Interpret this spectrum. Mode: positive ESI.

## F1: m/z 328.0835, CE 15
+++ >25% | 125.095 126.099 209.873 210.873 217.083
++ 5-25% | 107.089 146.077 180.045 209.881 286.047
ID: Ion formula probably C17H15ClN3O2+. This ion alone may not settle the call. Some main peaks are unassigned, so the spectrum may be mixed. Eluted at 5.3 min.

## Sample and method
Acquired on: Waters SYNAPT G2-S
